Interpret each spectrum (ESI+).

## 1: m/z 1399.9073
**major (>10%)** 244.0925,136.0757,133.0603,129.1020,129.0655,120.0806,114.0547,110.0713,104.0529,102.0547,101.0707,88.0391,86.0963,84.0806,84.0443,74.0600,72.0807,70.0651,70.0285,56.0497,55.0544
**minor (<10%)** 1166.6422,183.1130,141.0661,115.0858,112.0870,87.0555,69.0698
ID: Fragments with one fitting formula: 141.0661 C6H9N2O2+, 136.0757 C8H10NO+, 129.1020 C6H13N2O+, 129.0655 C5H9N2O2+, 120.0806 C8H10N+, 115.0858 C5H11N2O+, 114.0547 C5H8NO2+, 112.0870 C5H10N3+, 110.0713 C5H8N3+, 102.0547 C4H8NO2+, 101.0707 C4H9N2O+, 88.0391 C3H6NO2+, 87.0555 C3H7N2O+, 86.0963 C5H12N+, 84.0806 C5H10N+, 84.0443 C4H6NO+, 74.0600 C3H8NO+, 72.0807 C4H10N+, 70.0651 C4H8N+, 70.0285 C3H4NO+, 69.0698 C5H9+, 56.0497 C3H6N+, 55.0544 C4H7+. Commonly read as 120.0806 (phenylalanine immonium), 110.0713 (histidine immonium), 86.0963 (leucine or isoleucine immonium), though other structures fit. Retention time: 317 s.

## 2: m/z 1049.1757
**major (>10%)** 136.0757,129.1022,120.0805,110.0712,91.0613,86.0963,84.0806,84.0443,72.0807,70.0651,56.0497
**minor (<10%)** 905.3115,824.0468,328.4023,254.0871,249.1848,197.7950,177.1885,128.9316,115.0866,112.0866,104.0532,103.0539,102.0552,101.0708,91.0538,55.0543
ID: Fragments with one fitting formula: 136.0757 C8H10NO+, 129.1022 C6H13N2O+, 120.0805 C8H10N+, 115.0866 C5H11N2O+, 112.0866 C5H10N3+, 110.0712 C5H8N3+, 103.0539 C8H7+, 102.0552 C4H8NO2+, 101.0708 C4H9N2O+, 91.0538 C7H7+, 86.0963 C5H12N+, 84.0806 C5H10N+, 84.0443 C4H6NO+, 72.0807 C4H10N+, 70.0651 C4H8N+, 56.0497 C3H6N+, 55.0543 C4H7+. Commonly read as 120.0805 (phenylalanine immonium), 110.0712 (histidine immonium), 86.0963 (leucine or isoleucine immonium), though other structures fit. Retention time: 317 s.

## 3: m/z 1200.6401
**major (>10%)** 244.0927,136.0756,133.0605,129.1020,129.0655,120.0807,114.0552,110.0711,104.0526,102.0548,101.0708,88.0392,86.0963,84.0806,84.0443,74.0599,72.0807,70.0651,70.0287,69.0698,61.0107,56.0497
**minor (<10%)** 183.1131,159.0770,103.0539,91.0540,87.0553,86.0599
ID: Fragments with one fitting formula: 136.0756 C8H10NO+, 129.1020 C6H13N2O+, 129.0655 C5H9N2O2+, 120.0807 C8H10N+, 114.0552 C5H8NO2+, 110.0711 C5H8N3+, 103.0539 C8H7+, 102.0548 C4H8NO2+, 101.0708 C4H9N2O+, 91.0540 C7H7+, 88.0392 C3H6NO2+, 87.0553 C3H7N2O+, 86.0963 C5H12N+, 86.0599 C4H8NO+, 84.0806 C5H10N+, 84.0443 C4H6NO+, 74.0599 C3H8NO+, 72.0807 C4H10N+, 70.0651 C4H8N+, 70.0287 C3H4NO+, 69.0698 C5H9+, 56.0497 C3H6N+. Commonly read as 120.0807 (phenylalanine immonium), 110.0711 (histidine immonium), 86.0963 (leucine or isoleucine immonium), though other structures fit. Retention time: 318 s.

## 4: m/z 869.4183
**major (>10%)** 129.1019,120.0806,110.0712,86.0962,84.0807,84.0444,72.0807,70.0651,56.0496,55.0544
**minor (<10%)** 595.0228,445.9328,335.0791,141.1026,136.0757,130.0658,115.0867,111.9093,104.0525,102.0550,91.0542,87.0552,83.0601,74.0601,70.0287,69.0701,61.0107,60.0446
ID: Fragments with one fitting formula: 136.0757 C8H10NO+, 129.1019 C6H13N2O+, 120.0806 C8H10N+, 110.0712 C5H8N3+, 102.0550 C4H8NO2+, 87.0552 C3H7N2O+, 86.0962 C5H12N+, 84.0807 C5H10N+, 84.0444 C4H6NO+, 83.0601 C4H7N2+, 74.0601 C3H8NO+, 72.0807 C4H10N+, 70.0651 C4H8N+, 56.0496 C3H6N+, 55.0544 C4H7+. Commonly read as 120.0806 (phenylalanine immonium), 110.0712 (histidine immonium), 86.0962 (leucine or isoleucine immonium), though other structures fit. Retention time: 318 s.

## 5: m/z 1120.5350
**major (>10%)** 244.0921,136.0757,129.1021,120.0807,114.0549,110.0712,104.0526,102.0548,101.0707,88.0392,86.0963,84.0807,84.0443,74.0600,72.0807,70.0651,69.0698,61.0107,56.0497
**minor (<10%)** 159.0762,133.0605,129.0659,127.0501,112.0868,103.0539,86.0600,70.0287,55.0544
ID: Fragments with one fitting formula: 159.0762 C6H11N2O3+, 136.0757 C8H10NO+, 129.1021 C6H13N2O+, 129.0659 C5H9N2O2+, 127.0501 C5H7N2O2+, 120.0807 C8H10N+, 114.0549 C5H8NO2+, 112.0868 C5H10N3+, 110.0712 C5H8N3+, 103.0539 C8H7+, 102.0548 C4H8NO2+, 101.0707 C4H9N2O+, 88.0392 C3H6NO2+, 86.0963 C5H12N+, 86.0600 C4H8NO+, 84.0807 C5H10N+, 84.0443 C4H6NO+, 74.0600 C3H8NO+, 72.0807 C4H10N+, 70.0651 C4H8N+, 70.0287 C3H4NO+, 69.0698 C5H9+, 56.0497 C3H6N+, 55.0544 C4H7+. Commonly read as 120.0807 (phenylalanine immonium), 86.0963 (leucine or isoleucine immonium), 84.0807 (lysine or pipecolate immonium), though other structures fit. Retention time: 318 s.

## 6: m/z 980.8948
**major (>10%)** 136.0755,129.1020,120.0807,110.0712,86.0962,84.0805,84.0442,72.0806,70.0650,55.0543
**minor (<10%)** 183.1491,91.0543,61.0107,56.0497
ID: Fragments with one fitting formula: 136.0755 C8H10NO+, 129.1020 C6H13N2O+, 120.0807 C8H10N+, 110.0712 C5H8N3+, 91.0543 C7H7+, 86.0962 C5H12N+, 84.0805 C5H10N+, 84.0442 C4H6NO+, 72.0806 C4H10N+, 70.0650 C4H8N+, 56.0497 C3H6N+, 55.0543 C4H7+. Commonly read as 136.0755 (tyrosine immonium), 120.0807 (phenylalanine immonium), 110.0712 (histidine immonium), though other structures fit. Retention time: 319 s.

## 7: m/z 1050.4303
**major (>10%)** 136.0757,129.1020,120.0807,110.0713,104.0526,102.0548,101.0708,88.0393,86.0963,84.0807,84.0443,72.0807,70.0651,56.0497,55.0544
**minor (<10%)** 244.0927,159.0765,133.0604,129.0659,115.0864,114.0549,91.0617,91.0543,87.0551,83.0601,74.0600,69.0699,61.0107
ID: Fragments with one fitting formula: 159.0765 C6H11N2O3+, 136.0757 C8H10NO+, 129.1020 C6H13N2O+, 129.0659 C5H9N2O2+, 120.0807 C8H10N+, 115.0864 C5H11N2O+, 114.0549 C5H8NO2+, 110.0713 C5H8N3+, 102.0548 C4H8NO2+, 101.0708 C4H9N2O+, 91.0543 C7H7+, 88.0393 C3H6NO2+, 87.0551 C3H7N2O+, 86.0963 C5H12N+, 84.0807 C5H10N+, 84.0443 C4H6NO+, 83.0601 C4H7N2+, 74.0600 C3H8NO+, 72.0807 C4H10N+, 70.0651 C4H8N+, 69.0699 C5H9+, 56.0497 C3H6N+, 55.0544 C4H7+. Commonly read as 136.0757 (tyrosine immonium), 120.0807 (phenylalanine immonium), 110.0713 (histidine immonium), though other structures fit. Retention time: 319 s.

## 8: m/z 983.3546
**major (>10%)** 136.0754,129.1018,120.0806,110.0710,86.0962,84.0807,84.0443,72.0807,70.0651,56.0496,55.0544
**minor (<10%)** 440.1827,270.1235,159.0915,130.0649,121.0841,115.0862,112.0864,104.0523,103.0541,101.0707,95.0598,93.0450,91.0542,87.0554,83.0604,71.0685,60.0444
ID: Fragments with one fitting formula: 159.0915 C10H11N2+, 136.0754 C8H10NO+, 130.0649 C9H8N+, 129.1018 C6H13N2O+, 120.0806 C8H10N+, 115.0862 C5H11N2O+, 112.0864 C5H10N3+, 110.0710 C5H8N3+, 103.0541 C8H7+, 101.0707 C4H9N2O+, 93.0450 C5H5N2+, 91.0542 C7H7+, 87.0554 C3H7N2O+, 86.0962 C5H12N+, 84.0807 C5H10N+, 84.0443 C4H6NO+, 83.0604 C4H7N2+, 72.0807 C4H10N+, 70.0651 C4H8N+, 60.0444 C2H6NO+, 56.0496 C3H6N+, 55.0544 C4H7+. Commonly read as 136.0754 (tyrosine immonium), 120.0806 (phenylalanine immonium), 110.0710 (histidine immonium), though other structures fit. Retention time: 319 s.

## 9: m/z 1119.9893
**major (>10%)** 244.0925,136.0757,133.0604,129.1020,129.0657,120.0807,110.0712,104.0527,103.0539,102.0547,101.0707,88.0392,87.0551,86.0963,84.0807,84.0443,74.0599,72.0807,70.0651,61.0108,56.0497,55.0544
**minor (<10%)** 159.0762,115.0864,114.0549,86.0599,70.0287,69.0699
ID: Fragments with one fitting formula: 159.0762 C6H11N2O3+, 136.0757 C8H10NO+, 129.1020 C6H13N2O+, 129.0657 C5H9N2O2+, 120.0807 C8H10N+, 115.0864 C5H11N2O+, 114.0549 C5H8NO2+, 110.0712 C5H8N3+, 103.0539 C8H7+, 102.0547 C4H8NO2+, 101.0707 C4H9N2O+, 88.0392 C3H6NO2+, 87.0551 C3H7N2O+, 86.0963 C5H12N+, 86.0599 C4H8NO+, 84.0807 C5H10N+, 84.0443 C4H6NO+, 74.0599 C3H8NO+, 72.0807 C4H10N+, 70.0651 C4H8N+, 70.0287 C3H4NO+, 69.0699 C5H9+, 56.0497 C3H6N+, 55.0544 C4H7+. Commonly read as 136.0757 (tyrosine immonium), 120.0807 (phenylalanine immonium), 110.0712 (histidine immonium), though other structures fit. Retention time: 320 s.

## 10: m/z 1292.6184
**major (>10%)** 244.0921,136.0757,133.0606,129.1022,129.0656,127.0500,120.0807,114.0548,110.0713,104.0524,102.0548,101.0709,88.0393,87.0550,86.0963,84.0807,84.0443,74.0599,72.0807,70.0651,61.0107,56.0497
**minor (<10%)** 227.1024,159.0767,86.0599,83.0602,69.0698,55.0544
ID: Fragments with one fitting formula: 159.0767 C6H11N2O3+, 136.0757 C8H10NO+, 129.1022 C6H13N2O+, 129.0656 C5H9N2O2+, 127.0500 C5H7N2O2+, 120.0807 C8H10N+, 114.0548 C5H8NO2+, 110.0713 C5H8N3+, 102.0548 C4H8NO2+, 101.0709 C4H9N2O+, 88.0393 C3H6NO2+, 87.0550 C3H7N2O+, 86.0963 C5H12N+, 86.0599 C4H8NO+, 84.0807 C5H10N+, 84.0443 C4H6NO+, 83.0602 C4H7N2+, 74.0599 C3H8NO+, 72.0807 C4H10N+, 70.0651 C4H8N+, 69.0698 C5H9+, 56.0497 C3H6N+, 55.0544 C4H7+. Commonly read as 136.0757 (tyrosine immonium), 120.0807 (phenylalanine immonium), 110.0713 (histidine immonium), though other structures fit. Retention time: 320 s.

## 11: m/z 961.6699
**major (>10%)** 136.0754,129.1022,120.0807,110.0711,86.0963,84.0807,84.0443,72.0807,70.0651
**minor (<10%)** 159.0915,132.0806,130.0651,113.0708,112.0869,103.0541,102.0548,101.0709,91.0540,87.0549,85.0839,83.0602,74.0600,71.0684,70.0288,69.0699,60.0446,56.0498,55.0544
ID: Fragments with one fitting formula: 159.0915 C10H11N2+, 136.0754 C8H10NO+, 130.0651 C9H8N+, 129.1022 C6H13N2O+, 120.0807 C8H10N+, 110.0711 C5H8N3+, 103.0541 C8H7+, 101.0709 C4H9N2O+, 91.0540 C7H7+, 86.0963 C5H12N+, 84.0807 C5H10N+, 84.0443 C4H6NO+, 83.0602 C4H7N2+, 74.0600 C3H8NO+, 72.0807 C4H10N+, 70.0651 C4H8N+, 56.0498 C3H6N+. Commonly read as 136.0754 (tyrosine immonium), 120.0807 (phenylalanine immonium), 110.0711 (histidine immonium), though other structures fit. Retention time: 320 s.

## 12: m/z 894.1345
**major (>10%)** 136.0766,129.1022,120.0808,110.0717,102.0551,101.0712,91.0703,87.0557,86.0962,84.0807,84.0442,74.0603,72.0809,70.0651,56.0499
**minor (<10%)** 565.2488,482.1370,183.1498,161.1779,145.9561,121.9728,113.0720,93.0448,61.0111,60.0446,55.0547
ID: Fragments with one fitting formula: 129.1022 C6H13N2O+, 120.0808 C8H10N+, 102.0551 C4H8NO2+, 101.0712 C4H9N2O+, 93.0448 C5H5N2+, 87.0557 C3H7N2O+, 86.0962 C5H12N+, 84.0807 C5H10N+, 84.0442 C4H6NO+, 74.0603 C3H8NO+, 72.0809 C4H10N+, 70.0651 C4H8N+, 60.0446 C2H6NO+, 56.0499 C3H6N+, 55.0547 C4H7+. Commonly read as 120.0808 (phenylalanine immonium), 86.0962 (leucine or isoleucine immonium), 84.0807 (lysine or pipecolate immonium), though other structures fit. Retention time: 321 s.

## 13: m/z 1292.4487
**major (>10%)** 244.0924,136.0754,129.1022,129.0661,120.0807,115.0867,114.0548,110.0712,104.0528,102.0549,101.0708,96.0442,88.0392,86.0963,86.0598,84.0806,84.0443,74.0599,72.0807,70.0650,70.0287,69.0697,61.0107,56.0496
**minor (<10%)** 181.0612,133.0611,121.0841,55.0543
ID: Fragments with one fitting formula: 136.0754 C8H10NO+, 129.1022 C6H13N2O+, 129.0661 C5H9N2O2+, 120.0807 C8H10N+, 115.0867 C5H11N2O+, 114.0548 C5H8NO2+, 110.0712 C5H8N3+, 102.0549 C4H8NO2+, 101.0708 C4H9N2O+, 96.0442 C5H6NO+, 88.0392 C3H6NO2+, 86.0963 C5H12N+, 86.0598 C4H8NO+, 84.0806 C5H10N+, 84.0443 C4H6NO+, 74.0599 C3H8NO+, 72.0807 C4H10N+, 70.0650 C4H8N+, 70.0287 C3H4NO+, 69.0697 C5H9+, 56.0496 C3H6N+, 55.0543 C4H7+. Commonly read as 120.0807 (phenylalanine immonium), 110.0712 (histidine immonium), 86.0963 (leucine or isoleucine immonium), though other structures fit. Retention time: 321 s.

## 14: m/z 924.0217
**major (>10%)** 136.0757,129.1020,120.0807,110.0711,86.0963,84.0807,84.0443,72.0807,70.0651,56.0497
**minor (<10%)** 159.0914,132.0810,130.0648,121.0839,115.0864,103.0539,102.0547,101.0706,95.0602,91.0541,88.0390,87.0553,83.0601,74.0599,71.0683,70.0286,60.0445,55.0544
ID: Fragments with one fitting formula: 159.0914 C10H11N2+, 136.0757 C8H10NO+, 130.0648 C9H8N+, 129.1020 C6H13N2O+, 120.0807 C8H10N+, 115.0864 C5H11N2O+, 110.0711 C5H8N3+, 103.0539 C8H7+, 102.0547 C4H8NO2+, 101.0706 C4H9N2O+, 91.0541 C7H7+, 87.0553 C3H7N2O+, 86.0963 C5H12N+, 84.0807 C5H10N+, 84.0443 C4H6NO+, 83.0601 C4H7N2+, 72.0807 C4H10N+, 70.0651 C4H8N+, 60.0445 C2H6NO+, 56.0497 C3H6N+, 55.0544 C4H7+. Commonly read as 136.0757 (tyrosine immonium), 120.0807 (phenylalanine immonium), 110.0711 (histidine immonium), though other structures fit. Retention time: 321 s.

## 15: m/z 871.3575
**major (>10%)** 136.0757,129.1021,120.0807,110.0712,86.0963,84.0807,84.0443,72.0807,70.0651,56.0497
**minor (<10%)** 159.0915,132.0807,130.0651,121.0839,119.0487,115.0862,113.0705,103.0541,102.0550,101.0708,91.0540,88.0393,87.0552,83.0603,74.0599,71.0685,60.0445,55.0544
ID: Fragments with one fitting formula: 159.0915 C10H11N2+, 136.0757 C8H10NO+, 130.0651 C9H8N+, 129.1021 C6H13N2O+, 120.0807 C8H10N+, 110.0712 C5H8N3+, 103.0541 C8H7+, 101.0708 C4H9N2O+, 91.0540 C7H7+, 86.0963 C5H12N+, 84.0807 C5H10N+, 84.0443 C4H6NO+, 72.0807 C4H10N+, 70.0651 C4H8N+, 56.0497 C3H6N+, 55.0544 C4H7+. Commonly read as 136.0757 (tyrosine immonium), 120.0807 (phenylalanine immonium), 110.0712 (histidine immonium), though other structures fit. Retention time: 322 s.

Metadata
Sample origin: Mus musculus
Mass spectrometer: Q Exactive
Study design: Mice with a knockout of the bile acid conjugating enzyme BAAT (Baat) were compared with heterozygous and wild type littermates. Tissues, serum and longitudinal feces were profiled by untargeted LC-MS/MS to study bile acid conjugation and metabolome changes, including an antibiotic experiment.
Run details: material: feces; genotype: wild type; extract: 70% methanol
Data set: BAAT knockout mouse metabolome
